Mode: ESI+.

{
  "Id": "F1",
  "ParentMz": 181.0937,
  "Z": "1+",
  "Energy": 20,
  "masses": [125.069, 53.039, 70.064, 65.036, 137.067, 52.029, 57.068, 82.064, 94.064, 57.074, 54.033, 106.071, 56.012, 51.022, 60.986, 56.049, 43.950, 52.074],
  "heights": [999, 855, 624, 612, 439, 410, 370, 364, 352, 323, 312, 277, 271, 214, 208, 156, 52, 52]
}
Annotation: Best ion formula, uncertain: C9H13N2O2+. A better scan would help confirm this. Estimated probability 0.84. RT 316 s.
Peaks:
- 51.022 = C4H3+
- 53.039 = C4H5+
- 54.033 = C3H4N+
- 56.012 = C2H2NO+
- 56.049 = C3H6N+
- 57.068 = C4H9+
- 70.064 = C4H8N+
- 82.064 = C5H8N+ (loss of C4H5NO2)
- 94.064 = C6H8N+ (loss of C3H5NO2)
- 125.069 = C6H9N2O+ (loss of C3H4O)

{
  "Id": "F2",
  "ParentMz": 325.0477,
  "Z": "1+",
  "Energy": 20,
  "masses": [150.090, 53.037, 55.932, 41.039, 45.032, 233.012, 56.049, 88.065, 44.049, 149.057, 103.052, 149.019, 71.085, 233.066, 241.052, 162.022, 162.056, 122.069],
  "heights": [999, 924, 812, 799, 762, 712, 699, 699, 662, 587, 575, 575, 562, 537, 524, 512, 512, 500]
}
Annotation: Best ion formula, uncertain: C12H14NaO9+. This ion alone may not settle the call. RT 316 s.

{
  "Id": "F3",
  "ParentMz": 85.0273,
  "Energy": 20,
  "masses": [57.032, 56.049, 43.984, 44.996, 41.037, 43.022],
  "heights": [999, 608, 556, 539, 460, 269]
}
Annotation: Best ion formula, uncertain: C4H5O2+. Estimated probability 0.53. RT 316 s.
Peaks:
- 41.037 = C3H5+ (loss of CO2)
- 44.996 = CHO2+ (loss of C3H4)
- 57.032 = C3H5O+ (loss of CO)

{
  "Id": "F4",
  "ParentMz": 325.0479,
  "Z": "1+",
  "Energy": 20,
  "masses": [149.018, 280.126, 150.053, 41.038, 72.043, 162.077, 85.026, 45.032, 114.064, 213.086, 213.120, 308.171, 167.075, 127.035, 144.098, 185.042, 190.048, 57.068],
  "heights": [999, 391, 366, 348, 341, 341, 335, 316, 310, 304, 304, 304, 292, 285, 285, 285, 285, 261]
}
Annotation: Composition C12H14NaO9+; not identified further. This ion alone may not settle the call. Some main peaks are unassigned, so the spectrum may be mixed. RT 317 s.

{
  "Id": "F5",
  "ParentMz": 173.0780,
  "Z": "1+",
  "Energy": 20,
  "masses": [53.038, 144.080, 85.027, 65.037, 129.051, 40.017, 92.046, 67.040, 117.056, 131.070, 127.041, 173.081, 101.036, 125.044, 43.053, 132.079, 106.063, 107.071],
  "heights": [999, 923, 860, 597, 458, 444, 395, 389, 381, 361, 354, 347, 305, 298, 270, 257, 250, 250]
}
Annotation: Best ion formula, uncertain: C8H13O4+. A better scan would help confirm this. Estimated probability 0.87. RT 317 s.
Peaks:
- 43.053 = C3H7+
- 53.038 = C4H5+
- 65.037 = C5H5+
- 85.027 = C4H5O2+ (loss of C4H8O2)
- 107.071 = C4H11O3+ (loss of C4H2O)
- 117.056 = C5H9O3+ (loss of C3H4O)
- 131.070 = C6H11O3+ (loss of C2H2O)
- 173.081 = precursor

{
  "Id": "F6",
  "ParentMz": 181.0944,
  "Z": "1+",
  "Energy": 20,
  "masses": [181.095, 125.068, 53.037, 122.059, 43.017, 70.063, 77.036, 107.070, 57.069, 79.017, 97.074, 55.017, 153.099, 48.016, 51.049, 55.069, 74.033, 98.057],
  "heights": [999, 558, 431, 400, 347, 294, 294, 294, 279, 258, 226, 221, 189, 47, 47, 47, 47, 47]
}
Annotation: Best ion formula, uncertain: C9H13N2O2+. A better scan would help confirm this. Estimated probability 0.86. RT 317 s.
Peaks:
- 43.017 = C2H3O+
- 53.037 = C4H5+
- 55.017 = C3H3O+
- 57.069 = C4H9+
- 70.063 = C4H8N+
- 79.017 = C5H3O+
- 97.074 = C5H9N2+ (loss of C4H4O2)
- 122.059 = C7H8NO+ (loss of C2H5NO)
- 181.095 = precursor

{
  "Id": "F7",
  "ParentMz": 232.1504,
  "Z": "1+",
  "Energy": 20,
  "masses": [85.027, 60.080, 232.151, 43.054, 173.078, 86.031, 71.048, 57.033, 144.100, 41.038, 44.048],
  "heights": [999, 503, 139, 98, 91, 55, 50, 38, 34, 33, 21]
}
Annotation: Best ion formula, uncertain: C11H22NO4+. A better scan would help confirm this. Estimated probability 0.86. RT 317 s.
Peaks:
- 43.054 = C3H7+
- 60.080 = C3H10N+
- 71.048 = C4H7O+
- 85.027 = C4H5O2+
- 173.078 = C8H13O4+ (loss of C3H9N)
- 232.151 = precursor

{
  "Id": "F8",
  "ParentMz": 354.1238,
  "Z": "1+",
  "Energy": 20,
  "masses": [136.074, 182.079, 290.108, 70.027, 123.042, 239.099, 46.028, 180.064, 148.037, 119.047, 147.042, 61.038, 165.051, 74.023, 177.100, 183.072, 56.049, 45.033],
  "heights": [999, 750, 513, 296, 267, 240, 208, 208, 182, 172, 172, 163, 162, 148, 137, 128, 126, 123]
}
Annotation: Ion C15H20N3O7+, likely [M+H]+ of C15H19N3O7; structure open. A better scan would help confirm this. Estimated probability 0.80. RT 317 s.
Peaks:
- 45.033 = C2H5O+
- 46.028 = CH4NO+
- 56.049 = C3H6N+
- 70.027 = C3H4NO+
- 74.023 = C2H4NO2+
- 123.042 = C7H7O2+
- 136.074 = C8H10NO+
- 148.037 = C8H6NO2+
- 165.051 = C4H9N2O5+
- 177.100 = C10H13N2O+
- 180.064 = C9H10NO3+
- 182.079 = C9H12NO3+
Chance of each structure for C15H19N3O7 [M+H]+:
- Asp-Gly-Tyr, NC(CC(=O)O)C(=O)NCC(=O)NC(Cc1ccc(O)cc1)C(=O)O: 0.42
- Gly-Asp-Tyr, NCC(=O)NC(CC(=O)O)C(=O)NC(Cc1ccc(O)cc1)C(=O)O: 0.03
- something else: 0.55

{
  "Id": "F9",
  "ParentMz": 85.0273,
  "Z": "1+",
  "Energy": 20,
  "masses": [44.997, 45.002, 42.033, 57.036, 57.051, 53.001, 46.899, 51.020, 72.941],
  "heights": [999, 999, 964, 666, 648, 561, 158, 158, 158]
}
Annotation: Composition C4H5O2+; not identified further. A better scan would help confirm this. Some main peaks are unassigned, so the spectrum may be mixed. RT 317 s.

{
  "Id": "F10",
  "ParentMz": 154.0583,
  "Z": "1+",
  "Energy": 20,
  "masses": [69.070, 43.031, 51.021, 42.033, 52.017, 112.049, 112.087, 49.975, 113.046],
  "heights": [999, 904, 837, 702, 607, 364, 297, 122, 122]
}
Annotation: Ion C6H8N3O2+, likely [M+H]+ of C6H7N3O2; structure open. A better scan would help confirm this. Estimated probability 0.76. RT 317 s.
Peaks:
- 42.033 = C2H4N+
- 51.021 = C4H3+
- 52.017 = C3H2N+
- 112.049 = C4H6N3O+ (loss of C2H2O)

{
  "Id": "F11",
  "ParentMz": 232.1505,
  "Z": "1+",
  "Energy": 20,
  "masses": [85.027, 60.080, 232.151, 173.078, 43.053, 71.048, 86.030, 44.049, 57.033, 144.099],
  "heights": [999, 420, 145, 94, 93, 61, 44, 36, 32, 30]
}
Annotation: Composition C11H22NO4+; not identified further. A better scan would help confirm this. Estimated probability 0.91. RT 318 s.
Peaks:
- 43.053 = C3H7+
- 60.080 = C3H10N+
- 71.048 = C4H7O+
- 85.027 = C4H5O2+
- 232.151 = precursor

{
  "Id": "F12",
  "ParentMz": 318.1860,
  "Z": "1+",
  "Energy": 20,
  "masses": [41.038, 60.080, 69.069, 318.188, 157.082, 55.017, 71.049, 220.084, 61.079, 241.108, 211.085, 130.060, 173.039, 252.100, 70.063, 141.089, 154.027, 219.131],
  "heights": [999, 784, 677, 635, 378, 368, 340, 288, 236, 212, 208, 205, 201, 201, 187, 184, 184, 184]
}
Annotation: Composition C15H28NO6+; not identified further. A better scan would help confirm this. Estimated probability 0.93. RT 318 s.
Peaks:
- 41.038 = C3H5+
- 55.017 = C3H3O+
- 60.080 = C3H10N+
- 69.069 = C5H9+
- 70.063 = C4H8N+
- 71.049 = C4H7O+
- 141.089 = C8H13O2+
- 241.108 = C12H17O5+ (loss of C3H11NO)
- 318.188 = precursor

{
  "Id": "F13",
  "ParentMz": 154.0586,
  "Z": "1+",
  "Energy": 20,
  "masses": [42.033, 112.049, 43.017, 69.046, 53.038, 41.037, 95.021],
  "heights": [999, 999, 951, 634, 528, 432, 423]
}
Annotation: Best ion formula, uncertain: C6H8N3O2+. A better scan would help confirm this. Estimated probability 0.72. RT 318 s.
Peaks:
- 41.037 = C3H5+
- 42.033 = C2H4N+
- 43.017 = C2H3O+
- 53.038 = C4H5+
- 69.046 = C3H5N2+ (loss of C3H3NO2)
- 112.049 = C4H6N3O+ (loss of C2H2O)

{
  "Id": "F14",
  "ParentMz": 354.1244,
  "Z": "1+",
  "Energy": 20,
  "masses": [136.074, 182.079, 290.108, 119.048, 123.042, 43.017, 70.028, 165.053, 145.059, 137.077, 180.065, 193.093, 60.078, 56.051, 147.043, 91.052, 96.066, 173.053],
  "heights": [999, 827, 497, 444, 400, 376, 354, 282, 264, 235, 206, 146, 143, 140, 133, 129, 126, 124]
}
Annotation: Ion C15H20N3O7+, likely [M+H]+ of C15H19N3O7; structure open. A better scan would help confirm this. Estimated probability 0.85. RT 318 s.
Peaks:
- 43.017 = C2H3O+
- 56.051 = C3H6N+
- 70.028 = C3H4NO+
- 91.052 = C7H7+
- 119.048 = C8H7O+
- 136.074 = C8H10NO+
- 145.059 = C5H9N2O3+
- 147.043 = C9H7O2+
- 165.053 = C9H9O3+
- 173.053 = C6H9N2O4+
- 180.065 = C9H10NO3+
- 182.079 = C9H12NO3+
Chance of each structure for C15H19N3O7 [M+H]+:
- Asp-Gly-Tyr, NC(CC(=O)O)C(=O)NCC(=O)NC(Cc1ccc(O)cc1)C(=O)O: 0.47
- Gly-Asp-Tyr, NCC(=O)NC(CC(=O)O)C(=O)NC(Cc1ccc(O)cc1)C(=O)O: 0.03
- something else: 0.50

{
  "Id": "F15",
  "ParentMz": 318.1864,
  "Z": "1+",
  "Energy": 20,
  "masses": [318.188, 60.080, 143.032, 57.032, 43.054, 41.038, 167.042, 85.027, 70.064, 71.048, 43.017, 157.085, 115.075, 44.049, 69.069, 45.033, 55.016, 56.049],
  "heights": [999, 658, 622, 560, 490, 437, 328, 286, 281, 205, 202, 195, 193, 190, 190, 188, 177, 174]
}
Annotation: Composition C15H28NO6+; not identified further. A better scan would help confirm this. Estimated probability 0.93. RT 319 s.
Peaks:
- 41.038 = C3H5+
- 43.017 = C2H3O+
- 43.054 = C3H7+
- 44.049 = C2H6N+
- 45.033 = C2H5O+
- 55.016 = C3H3O+
- 56.049 = C3H6N+
- 57.032 = C3H5O+
- 60.080 = C3H10N+
- 69.069 = C5H9+
- 70.064 = C4H8N+
- 71.048 = C4H7O+
- 85.027 = C4H5O2+
- 115.075 = C6H11O2+
- 143.032 = C6H7O4+
- 157.085 = C8H13O3+
- 318.188 = precursor

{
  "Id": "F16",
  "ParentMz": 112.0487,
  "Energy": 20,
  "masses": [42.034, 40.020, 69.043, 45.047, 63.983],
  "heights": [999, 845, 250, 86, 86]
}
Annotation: Ion C4H6N3O+, likely [M+H]+ of C4H5N3O; structure open. A better scan would help confirm this. Estimated probability 0.93. RT 319 s.
Peaks:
- 40.020 = C2H2N+ (loss of C2H4N2O)
- 42.034 = C2H4N+ (loss of C2H2N2O)
- 69.043 = C3H5N2+ (loss of HNCO)
Chance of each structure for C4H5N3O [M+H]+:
- Cytosine, N=c1ccnc(O)[nH]1: 0.38
- 1,3-dihydro-1,3,5-triazepin-2-one, O=C1NC=CN=CN1: 0.05
- 4-methanimidoyl-1,3-dihydroimidazol-2-one, N=Cc1c[nH]c(=O)[nH]1: 0.04
- something else: 0.53

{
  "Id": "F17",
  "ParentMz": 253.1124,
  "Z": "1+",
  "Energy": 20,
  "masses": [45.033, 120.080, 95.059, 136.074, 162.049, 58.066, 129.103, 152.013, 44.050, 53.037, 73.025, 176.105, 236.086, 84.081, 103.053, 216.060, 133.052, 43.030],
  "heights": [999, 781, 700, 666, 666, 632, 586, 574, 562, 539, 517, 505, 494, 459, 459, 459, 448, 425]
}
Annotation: Mass differences fit NH3 to 236.086, C3H9NO2 to 162.049. By mass alone: 84.081 C5H10N+, 58.066 C3H8N+, 45.033 C2H5O+, 44.050 C2H6N+. Possible markers: 84.081 (lysine or pipecolate immonium). Formula: undetermined. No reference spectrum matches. RT 319 s.

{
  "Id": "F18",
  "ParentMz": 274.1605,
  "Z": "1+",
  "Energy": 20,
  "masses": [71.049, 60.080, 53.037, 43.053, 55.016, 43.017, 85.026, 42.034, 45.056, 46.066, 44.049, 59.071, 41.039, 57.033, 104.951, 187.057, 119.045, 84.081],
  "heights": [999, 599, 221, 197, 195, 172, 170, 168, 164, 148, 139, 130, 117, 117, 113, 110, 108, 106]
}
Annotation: Best ion formula, uncertain: C13H24NO5+. A better scan would help confirm this. Estimated probability 0.81. RT 319 s.
Peaks:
- 41.039 = C3H5+
- 42.034 = C2H4N+
- 43.017 = C2H3O+
- 43.053 = C3H7+
- 44.049 = C2H6N+
- 46.066 = C2H8N+
- 53.037 = C4H5+
- 55.016 = C3H3O+
- 57.033 = C3H5O+
- 60.080 = C3H10N+
- 71.049 = C4H7O+
- 84.081 = C5H10N+
- 85.026 = C4H5O2+
- 187.057 = C8H11O5+ (loss of C5H13N)

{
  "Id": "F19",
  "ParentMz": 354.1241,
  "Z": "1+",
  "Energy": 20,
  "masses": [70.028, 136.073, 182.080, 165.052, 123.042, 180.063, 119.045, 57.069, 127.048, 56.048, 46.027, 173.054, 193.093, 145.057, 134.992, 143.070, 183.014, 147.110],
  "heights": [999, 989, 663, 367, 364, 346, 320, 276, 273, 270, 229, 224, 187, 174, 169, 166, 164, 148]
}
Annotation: Ion C15H20N3O7+, likely [M+H]+ of C15H19N3O7; structure open. A better scan would help confirm this. Estimated probability 0.73. RT 319 s.
Peaks:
- 46.027 = CH4NO+
- 56.048 = C3H6N+
- 57.069 = C4H9+
- 70.028 = C3H4NO+
- 119.045 = C3H7N2O3+
- 127.048 = C5H7N2O2+
- 134.992 = C3H3O6+
- 136.073 = C8H10NO+
- 143.070 = C7H11O3+
- 147.110 = C6H15N2O2+
- 173.054 = C6H9N2O4+
- 182.080 = C9H12NO3+
Chance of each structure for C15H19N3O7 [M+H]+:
- Asp-Gly-Tyr, NC(CC(=O)O)C(=O)NCC(=O)NC(Cc1ccc(O)cc1)C(=O)O: 0.42
- Gly-Asp-Tyr, NCC(=O)NC(CC(=O)O)C(=O)NC(Cc1ccc(O)cc1)C(=O)O: 0.03
- something else: 0.55

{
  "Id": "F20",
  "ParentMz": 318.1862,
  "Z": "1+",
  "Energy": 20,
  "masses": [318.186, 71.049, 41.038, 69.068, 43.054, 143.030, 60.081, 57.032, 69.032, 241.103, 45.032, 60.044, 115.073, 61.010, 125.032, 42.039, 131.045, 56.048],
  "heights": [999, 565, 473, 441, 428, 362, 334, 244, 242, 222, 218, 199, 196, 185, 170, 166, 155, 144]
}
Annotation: Best ion formula, uncertain: C15H28NO6+. A better scan would help confirm this. Estimated probability 0.74. RT 319 s.
Peaks:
- 41.038 = C3H5+
- 43.054 = C3H7+
- 45.032 = C2H5O+
- 56.048 = C3H6N+
- 57.032 = C3H5O+
- 60.044 = C2H6NO+
- 60.081 = C3H10N+
- 69.032 = C4H5O+
- 69.068 = C5H9+
- 71.049 = C4H7O+
- 115.073 = C6H11O2+
- 241.103 = C12H17O5+ (loss of C3H11NO)
- 318.186 = precursor

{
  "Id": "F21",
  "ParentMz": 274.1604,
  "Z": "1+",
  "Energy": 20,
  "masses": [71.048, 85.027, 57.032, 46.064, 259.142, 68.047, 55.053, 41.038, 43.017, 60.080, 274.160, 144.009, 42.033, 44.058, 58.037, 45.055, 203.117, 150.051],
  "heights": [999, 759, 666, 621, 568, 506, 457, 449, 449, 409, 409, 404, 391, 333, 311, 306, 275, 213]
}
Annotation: Best ion formula, uncertain: C13H24NO5+. A better scan would help confirm this. Estimated probability 0.76. RT 319 s.
Peaks:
- 41.038 = C3H5+
- 42.033 = C2H4N+
- 43.017 = C2H3O+
- 46.064 = C2H8N+
- 55.053 = C4H7+
- 57.032 = C3H5O+
- 60.080 = C3H10N+
- 68.047 = C4H6N+
- 71.048 = C4H7O+
- 85.027 = C4H5O2+

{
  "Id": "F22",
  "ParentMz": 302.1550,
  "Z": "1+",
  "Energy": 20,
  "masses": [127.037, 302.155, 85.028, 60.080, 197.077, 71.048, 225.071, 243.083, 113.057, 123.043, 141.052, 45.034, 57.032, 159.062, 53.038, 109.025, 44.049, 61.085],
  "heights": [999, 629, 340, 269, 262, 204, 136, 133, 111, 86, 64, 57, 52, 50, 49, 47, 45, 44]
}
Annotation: Ion C14H24NO6+, likely [M+H]+ of C14H23NO6; structure open. Likely class: Fatty Acyls. Estimated probability 0.90. RT 319 s.
Peaks:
- 44.049 = C2H6N+
- 45.034 = C2H5O+
- 53.038 = C4H5+
- 57.032 = C3H5O+
- 60.080 = C3H10N+
- 71.048 = C4H7O+
- 85.028 = C4H5O2+
- 123.043 = C7H7O2+
- 127.037 = C6H7O3+
- 243.083 = C11H15O6+ (loss of C3H9N)
- 302.155 = precursor

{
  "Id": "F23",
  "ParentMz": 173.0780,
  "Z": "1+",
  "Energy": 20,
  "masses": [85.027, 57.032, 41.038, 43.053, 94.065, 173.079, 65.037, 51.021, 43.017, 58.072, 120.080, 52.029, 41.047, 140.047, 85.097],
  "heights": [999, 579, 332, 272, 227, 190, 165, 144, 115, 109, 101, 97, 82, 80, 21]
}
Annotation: Mass differences fit C5H8O4 to 41.038. By mass alone: 57.032 C3H5O+, 43.053 C3H7+, 41.038 C3H5+. Formula candidates: C8H13O4+ (71% of fragment height). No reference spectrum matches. RT 320 s.

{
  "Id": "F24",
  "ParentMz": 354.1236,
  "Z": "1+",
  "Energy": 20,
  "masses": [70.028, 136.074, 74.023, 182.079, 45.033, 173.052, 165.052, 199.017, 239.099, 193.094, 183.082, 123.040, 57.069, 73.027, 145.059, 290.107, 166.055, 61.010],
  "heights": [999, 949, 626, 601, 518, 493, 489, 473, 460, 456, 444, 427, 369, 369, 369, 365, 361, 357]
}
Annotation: Ion C15H20N3O7+, likely [M+H]+ of C15H19N3O7; structure open. A better scan would help confirm this. Estimated probability 0.85. RT 320 s.
Peaks:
- 45.033 = C2H5O+
- 57.069 = C4H9+
- 70.028 = C3H4NO+
- 73.027 = C3H5O2+
- 74.023 = C2H4NO2+
- 123.040 = C2H7N2O4+
- 136.074 = C8H10NO+
- 145.059 = C5H9N2O3+
- 182.079 = C9H12NO3+
Chance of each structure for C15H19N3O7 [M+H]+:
- Asp-Gly-Tyr, NC(CC(=O)O)C(=O)NCC(=O)NC(Cc1ccc(O)cc1)C(=O)O: 0.47
- Gly-Asp-Tyr, NCC(=O)NC(CC(=O)O)C(=O)NC(Cc1ccc(O)cc1)C(=O)O: 0.03
- something else: 0.50

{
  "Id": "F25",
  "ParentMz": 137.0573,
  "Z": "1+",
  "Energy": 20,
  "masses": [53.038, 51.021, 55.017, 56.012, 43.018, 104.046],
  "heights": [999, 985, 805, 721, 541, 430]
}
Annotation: Composition C8H9O2+; not identified further. A better scan would help confirm this. Estimated probability 0.96. RT 320 s.
Peaks:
- 43.018 = C2H3O+ (loss of C6H6O)
- 53.038 = C4H5+ (loss of C4H4O2)
- 55.017 = C3H3O+ (loss of C5H6O)

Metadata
Source: Homo sapiens
Acquired on: Bruker TIMS tof MS
Study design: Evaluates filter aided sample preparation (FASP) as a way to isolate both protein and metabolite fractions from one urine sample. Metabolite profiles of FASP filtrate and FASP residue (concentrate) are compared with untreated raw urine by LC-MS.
Extract: untreated raw urine
Material: urine
This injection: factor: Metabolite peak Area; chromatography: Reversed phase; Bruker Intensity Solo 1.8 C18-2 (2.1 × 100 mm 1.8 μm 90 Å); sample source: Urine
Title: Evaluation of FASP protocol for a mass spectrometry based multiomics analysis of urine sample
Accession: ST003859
